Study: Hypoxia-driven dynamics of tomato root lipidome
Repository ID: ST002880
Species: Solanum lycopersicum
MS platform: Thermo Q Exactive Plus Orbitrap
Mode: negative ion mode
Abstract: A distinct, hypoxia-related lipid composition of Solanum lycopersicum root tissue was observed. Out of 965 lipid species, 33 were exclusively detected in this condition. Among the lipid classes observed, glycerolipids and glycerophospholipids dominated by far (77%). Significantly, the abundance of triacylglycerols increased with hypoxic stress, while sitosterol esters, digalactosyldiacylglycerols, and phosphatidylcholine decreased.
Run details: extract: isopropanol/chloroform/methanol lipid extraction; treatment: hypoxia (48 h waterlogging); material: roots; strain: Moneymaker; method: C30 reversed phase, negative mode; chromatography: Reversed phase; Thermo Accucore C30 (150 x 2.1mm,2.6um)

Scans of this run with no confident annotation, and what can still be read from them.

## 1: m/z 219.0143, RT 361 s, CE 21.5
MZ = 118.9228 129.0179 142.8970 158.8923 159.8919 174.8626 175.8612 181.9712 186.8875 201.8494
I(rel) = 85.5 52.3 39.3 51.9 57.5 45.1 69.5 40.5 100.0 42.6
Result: Likely inorganic or metal-containing ion. Estimated probability 0.80. The spectrum may be mixed.

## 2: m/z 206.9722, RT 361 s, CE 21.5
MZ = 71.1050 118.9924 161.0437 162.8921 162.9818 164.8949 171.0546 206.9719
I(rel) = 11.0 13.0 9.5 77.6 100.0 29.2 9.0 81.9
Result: Likely inorganic or metal-containing ion. Estimated probability 0.80.

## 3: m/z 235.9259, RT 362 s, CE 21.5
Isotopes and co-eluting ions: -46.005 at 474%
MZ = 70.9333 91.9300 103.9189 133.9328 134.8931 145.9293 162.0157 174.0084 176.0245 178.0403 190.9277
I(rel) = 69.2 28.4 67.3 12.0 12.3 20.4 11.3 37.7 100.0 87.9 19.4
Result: Likely inorganic or metal-containing ion. This scan alone may not settle the call. Estimated probability 0.78.

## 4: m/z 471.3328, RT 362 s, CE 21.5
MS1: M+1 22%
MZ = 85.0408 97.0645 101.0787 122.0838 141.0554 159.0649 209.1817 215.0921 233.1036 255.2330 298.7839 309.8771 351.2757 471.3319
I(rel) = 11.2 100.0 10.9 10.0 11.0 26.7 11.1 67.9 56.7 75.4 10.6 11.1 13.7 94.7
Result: No annotation.

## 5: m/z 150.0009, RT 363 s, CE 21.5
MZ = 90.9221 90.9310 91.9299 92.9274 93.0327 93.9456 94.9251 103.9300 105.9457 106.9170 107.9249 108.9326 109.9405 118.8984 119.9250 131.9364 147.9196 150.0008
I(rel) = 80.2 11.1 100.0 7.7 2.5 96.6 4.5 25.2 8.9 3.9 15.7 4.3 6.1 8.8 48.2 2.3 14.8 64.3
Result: Likely inorganic or metal-containing ion. Estimated probability 0.80. The spectrum may be mixed.

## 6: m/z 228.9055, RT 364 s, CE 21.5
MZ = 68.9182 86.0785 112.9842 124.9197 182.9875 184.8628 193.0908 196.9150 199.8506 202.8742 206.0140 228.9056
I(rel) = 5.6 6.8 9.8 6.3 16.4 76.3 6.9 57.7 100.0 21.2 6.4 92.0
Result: Likely inorganic or metal-containing ion. Estimated probability 0.80. The spectrum may be mixed.

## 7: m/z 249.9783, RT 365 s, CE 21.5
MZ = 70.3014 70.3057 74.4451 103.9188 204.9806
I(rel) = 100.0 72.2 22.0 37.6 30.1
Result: Likely inorganic or metal-containing ion. This scan alone may not settle the call. Estimated probability 0.78.

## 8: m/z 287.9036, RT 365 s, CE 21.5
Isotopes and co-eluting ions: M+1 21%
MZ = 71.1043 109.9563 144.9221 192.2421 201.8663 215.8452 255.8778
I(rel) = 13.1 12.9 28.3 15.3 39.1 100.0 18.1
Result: Likely inorganic or metal-containing ion. This scan alone may not settle the call. Estimated probability 0.78.

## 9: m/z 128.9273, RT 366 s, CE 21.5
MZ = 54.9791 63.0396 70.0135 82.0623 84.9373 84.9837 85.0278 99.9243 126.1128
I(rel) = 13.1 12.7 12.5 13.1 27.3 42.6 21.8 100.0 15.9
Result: Likely inorganic or metal-containing ion. Estimated probability 0.80. The spectrum may be mixed.

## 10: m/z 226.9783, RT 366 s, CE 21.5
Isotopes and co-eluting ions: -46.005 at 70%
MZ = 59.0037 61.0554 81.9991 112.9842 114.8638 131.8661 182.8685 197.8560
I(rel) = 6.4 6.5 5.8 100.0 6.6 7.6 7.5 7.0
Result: Likely inorganic or metal-containing ion. This scan alone may not settle the call. Estimated probability 0.78.

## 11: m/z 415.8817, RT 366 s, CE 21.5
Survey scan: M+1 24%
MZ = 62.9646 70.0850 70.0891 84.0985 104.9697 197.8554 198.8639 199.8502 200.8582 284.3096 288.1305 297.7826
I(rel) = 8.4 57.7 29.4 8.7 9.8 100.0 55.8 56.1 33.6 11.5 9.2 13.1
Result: Likely inorganic or metal-containing ion. Estimated probability 0.80.

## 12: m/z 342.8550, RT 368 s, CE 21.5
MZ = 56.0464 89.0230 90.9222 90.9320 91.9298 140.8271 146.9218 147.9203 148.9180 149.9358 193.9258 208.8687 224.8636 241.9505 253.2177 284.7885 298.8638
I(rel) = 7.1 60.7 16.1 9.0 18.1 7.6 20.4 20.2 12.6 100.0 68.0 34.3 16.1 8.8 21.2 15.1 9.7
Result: Likely inorganic or metal-containing ion. Estimated probability 0.80.

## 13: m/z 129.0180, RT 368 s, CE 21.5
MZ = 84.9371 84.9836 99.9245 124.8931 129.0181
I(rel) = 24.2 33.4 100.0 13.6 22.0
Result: Likely inorganic or metal-containing ion. Estimated probability 0.65. The spectrum may be mixed.

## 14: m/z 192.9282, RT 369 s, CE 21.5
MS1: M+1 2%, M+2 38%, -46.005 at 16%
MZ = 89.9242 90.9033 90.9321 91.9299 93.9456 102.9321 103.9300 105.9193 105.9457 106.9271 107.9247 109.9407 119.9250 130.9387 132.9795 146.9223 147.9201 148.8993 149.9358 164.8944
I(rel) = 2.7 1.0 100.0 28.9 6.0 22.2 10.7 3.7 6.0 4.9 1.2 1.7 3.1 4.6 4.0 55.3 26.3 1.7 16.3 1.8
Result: Likely inorganic or metal-containing ion. Estimated probability 0.80.

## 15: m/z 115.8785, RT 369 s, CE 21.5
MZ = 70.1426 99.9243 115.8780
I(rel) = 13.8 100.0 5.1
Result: Likely inorganic or metal-containing ion. This scan alone may not settle the call. Estimated probability 0.78. The spectrum may be mixed.
